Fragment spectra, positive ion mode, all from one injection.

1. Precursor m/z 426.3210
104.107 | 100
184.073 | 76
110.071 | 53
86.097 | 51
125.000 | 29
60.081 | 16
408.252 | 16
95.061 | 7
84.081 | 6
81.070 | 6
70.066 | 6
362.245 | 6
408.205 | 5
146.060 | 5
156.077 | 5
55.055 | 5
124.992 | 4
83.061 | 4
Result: Low-mass fragments fit 104.107 C5H14NO+, 95.061 C5H7N2+, 86.097 C5H12N+, 84.081 C5H10N+, 81.070 C6H9+, 70.066 C4H8N+, 60.081 C3H10N+. tR 221 s.

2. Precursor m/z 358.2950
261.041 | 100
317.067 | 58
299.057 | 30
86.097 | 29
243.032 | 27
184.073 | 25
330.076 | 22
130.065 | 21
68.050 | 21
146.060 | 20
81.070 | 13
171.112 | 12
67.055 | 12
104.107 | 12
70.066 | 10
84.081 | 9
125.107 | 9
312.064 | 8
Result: Best ion formula, uncertain: C20H40NO4+. This scan alone may not settle the call. tR 221 s.

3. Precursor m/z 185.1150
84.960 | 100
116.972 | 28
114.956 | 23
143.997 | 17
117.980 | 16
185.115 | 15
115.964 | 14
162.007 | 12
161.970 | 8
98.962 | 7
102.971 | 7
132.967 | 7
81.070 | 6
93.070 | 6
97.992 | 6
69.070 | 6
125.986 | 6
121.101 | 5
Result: Likely inorganic or metal-containing ion. tR 221 s.

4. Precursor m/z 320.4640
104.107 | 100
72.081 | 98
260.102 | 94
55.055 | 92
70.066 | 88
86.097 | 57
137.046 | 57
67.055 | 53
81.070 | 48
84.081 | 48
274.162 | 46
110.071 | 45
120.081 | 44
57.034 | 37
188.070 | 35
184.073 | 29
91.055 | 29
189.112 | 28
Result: Low-mass fragments fit 104.107 C5H14NO+, 91.055 C7H7+, 86.097 C5H12N+, 84.081 C5H10N+, 81.070 C6H9+, 72.081 C4H10N+, 70.066 C4H8N+, 67.055 C5H7+, 57.034 C3H5O+, 55.055 C4H7+. tR 221 s.

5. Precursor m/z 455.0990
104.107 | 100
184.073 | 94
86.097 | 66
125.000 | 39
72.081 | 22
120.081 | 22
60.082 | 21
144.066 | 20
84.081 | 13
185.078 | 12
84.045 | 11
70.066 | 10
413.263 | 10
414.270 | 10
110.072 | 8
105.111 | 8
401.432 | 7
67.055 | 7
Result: Low-mass fragments fit 104.107 C5H14NO+, 86.097 C5H12N+, 84.081 C5H10N+, 84.045 C4H6NO+, 72.081 C4H10N+, 70.066 C4H8N+, 67.055 C5H7+, 60.082 C3H10N+. tR 222 s.

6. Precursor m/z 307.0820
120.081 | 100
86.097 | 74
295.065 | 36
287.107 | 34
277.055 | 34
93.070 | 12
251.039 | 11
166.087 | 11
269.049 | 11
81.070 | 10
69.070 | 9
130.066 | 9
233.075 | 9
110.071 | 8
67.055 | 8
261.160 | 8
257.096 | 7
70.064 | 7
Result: Low-mass fragments fit 130.066 C9H8N+, 93.070 C7H9+, 86.097 C5H12N+, 81.070 C6H9+, 70.064 C4H8N+, 69.070 C5H9+, 67.055 C5H7+. tR 222 s.

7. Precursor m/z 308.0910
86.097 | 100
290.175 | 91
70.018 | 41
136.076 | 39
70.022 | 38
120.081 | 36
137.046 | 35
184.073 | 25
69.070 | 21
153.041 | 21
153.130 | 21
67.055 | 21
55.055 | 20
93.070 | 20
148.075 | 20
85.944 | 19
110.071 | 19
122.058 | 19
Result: Low-mass fragments fit 120.081 C8H10N+, 93.070 C7H9+, 86.097 C5H12N+, 69.070 C5H9+, 67.055 C5H7+, 55.055 C4H7+. tR 222 s.

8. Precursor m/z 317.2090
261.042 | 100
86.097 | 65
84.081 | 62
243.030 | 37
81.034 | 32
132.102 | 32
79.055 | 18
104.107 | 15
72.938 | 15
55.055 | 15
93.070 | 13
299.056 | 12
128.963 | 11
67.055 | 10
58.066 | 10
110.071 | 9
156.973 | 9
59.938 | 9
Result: Low-mass fragments fit 104.107 C5H14NO+, 93.070 C7H9+, 86.097 C5H12N+, 84.081 C5H10N+, 79.055 C6H7+, 67.055 C5H7+, 58.066 C3H8N+, 55.055 C4H7+. tR 222 s.

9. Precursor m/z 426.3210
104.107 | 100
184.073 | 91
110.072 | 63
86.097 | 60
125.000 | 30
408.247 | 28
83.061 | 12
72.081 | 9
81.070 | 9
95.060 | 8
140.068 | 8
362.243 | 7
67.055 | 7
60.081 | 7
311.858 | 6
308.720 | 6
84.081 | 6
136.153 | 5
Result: Low-mass fragments fit 104.107 C5H14NO+, 95.060 C5H7N2+, 86.097 C5H12N+, 84.081 C5H10N+, 83.061 C4H7N2+, 81.070 C6H9+, 72.081 C4H10N+, 67.055 C5H7+, 60.081 C3H10N+. tR 222 s.

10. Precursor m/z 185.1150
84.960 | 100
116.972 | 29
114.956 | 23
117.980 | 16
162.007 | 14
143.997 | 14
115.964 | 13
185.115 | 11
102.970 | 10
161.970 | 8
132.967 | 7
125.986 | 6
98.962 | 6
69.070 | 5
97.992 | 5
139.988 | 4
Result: Likely inorganic or metal-containing ion. This scan alone may not settle the call. tR 222 s.

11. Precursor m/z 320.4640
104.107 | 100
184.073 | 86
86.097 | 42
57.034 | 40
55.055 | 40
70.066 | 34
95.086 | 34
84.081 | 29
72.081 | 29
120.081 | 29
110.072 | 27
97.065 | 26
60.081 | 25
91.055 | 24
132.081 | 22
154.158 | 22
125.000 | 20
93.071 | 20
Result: Low-mass fragments fit 104.107 C5H14NO+, 95.086 C7H11+, 93.071 C7H9+, 91.055 C7H7+, 86.097 C5H12N+, 84.081 C5H10N+, 72.081 C4H10N+, 70.066 C4H8N+, 60.081 C3H10N+, 57.034 C3H5O+, 55.055 C4H7+. tR 223 s.

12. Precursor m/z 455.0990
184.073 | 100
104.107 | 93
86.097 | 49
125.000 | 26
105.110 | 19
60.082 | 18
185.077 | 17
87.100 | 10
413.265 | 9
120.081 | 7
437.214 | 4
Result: Low-mass fragments fit 120.081 C8H10N+, 104.107 C5H14NO+, 86.097 C5H12N+, 60.082 C3H10N+. tR 223 s.

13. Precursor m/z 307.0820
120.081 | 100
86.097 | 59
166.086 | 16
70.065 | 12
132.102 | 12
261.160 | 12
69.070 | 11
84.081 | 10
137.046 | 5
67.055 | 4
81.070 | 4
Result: Low-mass fragments fit 86.097 C5H12N+, 84.081 C5H10N+, 70.065 C4H8N+, 69.070 C5H9+. tR 223 s.

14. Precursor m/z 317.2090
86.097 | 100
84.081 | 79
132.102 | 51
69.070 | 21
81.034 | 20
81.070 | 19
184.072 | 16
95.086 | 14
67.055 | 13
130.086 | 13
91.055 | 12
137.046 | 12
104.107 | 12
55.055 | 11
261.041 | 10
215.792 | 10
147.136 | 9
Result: Low-mass fragments fit 104.107 C5H14NO+, 95.086 C7H11+, 91.055 C7H7+, 86.097 C5H12N+, 84.081 C5H10N+, 81.070 C6H9+, 69.070 C5H9+, 67.055 C5H7+, 55.055 C4H7+. Tentative formulas, best first: C15H29N2O5+ (88% of fragment height). tR 223 s.

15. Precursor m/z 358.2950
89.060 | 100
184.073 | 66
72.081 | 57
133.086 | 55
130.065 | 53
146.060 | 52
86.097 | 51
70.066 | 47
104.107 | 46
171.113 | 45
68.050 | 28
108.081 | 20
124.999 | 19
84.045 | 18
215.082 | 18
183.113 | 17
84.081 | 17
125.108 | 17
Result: Low-mass fragments fit 130.065 C9H8N+, 125.108 C7H13N2+, 108.081 C7H10N+, 104.107 C5H14NO+, 89.060 C4H9O2+, 86.097 C5H12N+, 84.081 C5H10N+, 84.045 C4H6NO+, 72.081 C4H10N+, 70.066 C4H8N+, 68.050 C4H6N+. tR 224 s.

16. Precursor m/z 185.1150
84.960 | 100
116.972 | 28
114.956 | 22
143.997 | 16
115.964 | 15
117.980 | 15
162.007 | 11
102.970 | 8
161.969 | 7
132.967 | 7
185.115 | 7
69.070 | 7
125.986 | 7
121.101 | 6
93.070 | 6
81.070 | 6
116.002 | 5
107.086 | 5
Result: Likely inorganic or metal-containing ion. tR 224 s.

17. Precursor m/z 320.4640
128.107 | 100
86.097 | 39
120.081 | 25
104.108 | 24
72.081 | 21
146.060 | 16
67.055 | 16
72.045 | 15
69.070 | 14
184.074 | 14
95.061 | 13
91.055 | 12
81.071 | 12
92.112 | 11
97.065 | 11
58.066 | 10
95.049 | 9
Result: Low-mass fragments fit 104.108 C5H14NO+, 95.061 C5H7N2+, 91.055 C7H7+, 86.097 C5H12N+, 81.071 C6H9+, 72.081 C4H10N+, 72.045 C3H6NO+, 69.070 C5H9+, 67.055 C5H7+, 58.066 C3H8N+. tR 224 s.

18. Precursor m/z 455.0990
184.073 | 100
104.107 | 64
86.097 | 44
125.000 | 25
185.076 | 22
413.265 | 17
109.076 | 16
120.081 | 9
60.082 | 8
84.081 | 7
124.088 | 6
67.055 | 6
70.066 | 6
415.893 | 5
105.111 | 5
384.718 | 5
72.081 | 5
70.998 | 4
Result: Low-mass fragments fit 120.081 C8H10N+, 109.076 C6H9N2+, 104.107 C5H14NO+, 86.097 C5H12N+, 84.081 C5H10N+, 70.066 C4H8N+, 67.055 C5H7+, 60.082 C3H10N+. tR 224 s.

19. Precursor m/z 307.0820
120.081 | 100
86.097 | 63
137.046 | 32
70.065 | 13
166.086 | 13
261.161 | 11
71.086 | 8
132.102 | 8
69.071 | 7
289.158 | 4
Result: Best ion formula, uncertain: C16H11N4O3+. The call may need more than this one scan. tR 225 s.

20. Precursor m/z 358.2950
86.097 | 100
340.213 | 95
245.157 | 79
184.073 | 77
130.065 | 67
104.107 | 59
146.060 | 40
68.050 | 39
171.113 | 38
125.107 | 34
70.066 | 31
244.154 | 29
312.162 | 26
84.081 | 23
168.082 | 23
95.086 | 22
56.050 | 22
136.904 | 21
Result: Low-mass fragments fit 125.107 C7H13N2+, 104.107 C5H14NO+, 95.086 C7H11+, 86.097 C5H12N+, 84.081 C5H10N+, 70.066 C4H8N+, 68.050 C4H6N+, 56.050 C3H6N+. tR 225 s.

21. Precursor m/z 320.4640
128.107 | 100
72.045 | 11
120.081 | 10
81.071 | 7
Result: Low-mass fragments fit 120.081 C8H10N+, 81.071 C6H9+, 72.045 C3H6NO+. tR 225 s.

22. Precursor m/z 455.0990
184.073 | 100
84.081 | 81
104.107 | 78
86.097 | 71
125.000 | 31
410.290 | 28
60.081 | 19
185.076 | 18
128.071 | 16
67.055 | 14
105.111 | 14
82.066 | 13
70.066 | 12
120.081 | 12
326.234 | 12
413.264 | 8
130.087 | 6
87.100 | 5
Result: Low-mass fragments fit 104.107 C5H14NO+, 86.097 C5H12N+, 84.081 C5H10N+, 82.066 C5H8N+, 70.066 C4H8N+, 67.055 C5H7+, 60.081 C3H10N+. tR 226 s.

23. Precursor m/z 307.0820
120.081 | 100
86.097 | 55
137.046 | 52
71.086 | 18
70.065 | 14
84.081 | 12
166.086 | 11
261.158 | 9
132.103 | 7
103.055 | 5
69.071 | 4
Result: Low-mass fragments fit 120.081 C8H10N+, 86.097 C5H12N+, 84.081 C5H10N+, 71.086 C5H11+, 70.065 C4H8N+. tR 226 s.

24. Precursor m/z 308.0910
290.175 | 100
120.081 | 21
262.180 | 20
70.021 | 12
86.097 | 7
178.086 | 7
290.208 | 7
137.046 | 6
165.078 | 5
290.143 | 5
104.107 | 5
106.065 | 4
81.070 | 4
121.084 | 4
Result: Low-mass fragments fit 104.107 C5H14NO+, 86.097 C5H12N+. tR 226 s.

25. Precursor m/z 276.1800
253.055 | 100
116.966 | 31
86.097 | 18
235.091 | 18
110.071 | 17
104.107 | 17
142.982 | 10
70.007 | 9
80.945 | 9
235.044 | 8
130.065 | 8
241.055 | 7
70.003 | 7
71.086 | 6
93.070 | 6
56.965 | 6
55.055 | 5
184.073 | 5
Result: Best ion formula, uncertain: C13H26NO5+. The call may need more than this one scan. Some main peaks are unassigned, so the spectrum may be mixed. tR 226 s.

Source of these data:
Species: Papio
Acquired on: Q Exactive
Preparation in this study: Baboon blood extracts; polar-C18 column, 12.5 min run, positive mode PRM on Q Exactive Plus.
Material: blood
Method: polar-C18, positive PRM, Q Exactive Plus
Title: Massive UTEP BB Pos PRM 04192019
MassIVE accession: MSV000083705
